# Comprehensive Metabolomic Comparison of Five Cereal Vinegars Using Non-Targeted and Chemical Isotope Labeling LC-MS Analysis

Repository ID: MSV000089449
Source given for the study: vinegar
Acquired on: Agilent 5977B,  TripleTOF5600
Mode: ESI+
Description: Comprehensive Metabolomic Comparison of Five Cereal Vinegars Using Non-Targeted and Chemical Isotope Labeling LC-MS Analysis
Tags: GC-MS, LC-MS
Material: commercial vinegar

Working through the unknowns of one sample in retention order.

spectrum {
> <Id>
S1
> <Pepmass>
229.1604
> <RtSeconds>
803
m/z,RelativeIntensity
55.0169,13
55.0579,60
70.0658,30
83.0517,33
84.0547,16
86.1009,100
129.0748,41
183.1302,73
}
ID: Fragments with one fitting formula: 55.0169 C3H3O+.

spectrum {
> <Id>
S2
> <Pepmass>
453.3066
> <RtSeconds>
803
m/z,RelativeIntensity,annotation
70.0675,14,
98.9807,8,
144.1024,45,C7H14NO2+
189.1692,6,
210.1018,9,C13H12N3+
213.1598,7,C11H21N2O2+
241.1552,100,C12H21N2O3+
263.1513,15,C13H19N4O2+
285.0955,5,
291.1029,5,
331.0942,7,
389.1540,8,
418.1031,8,
435.2230,6,
}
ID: Ion formula probably C23H41N4O5+. (p = 0.78)

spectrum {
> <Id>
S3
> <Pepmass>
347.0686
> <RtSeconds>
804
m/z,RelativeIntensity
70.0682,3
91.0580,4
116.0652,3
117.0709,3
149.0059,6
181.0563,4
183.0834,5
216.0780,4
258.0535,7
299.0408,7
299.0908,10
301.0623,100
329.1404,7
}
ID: Mass differences fit CH2O2 to 301.0623. Tentative formulas, best first: C16H15N2O5S+ (73% of fragment height). If right, neutral C16H14N2O5S, [M+H]+. Assuming C16H15N2O5S+: fragment formulas: 301.0623 C15H13N2O3S+, 149.0059 C8H5OS+.
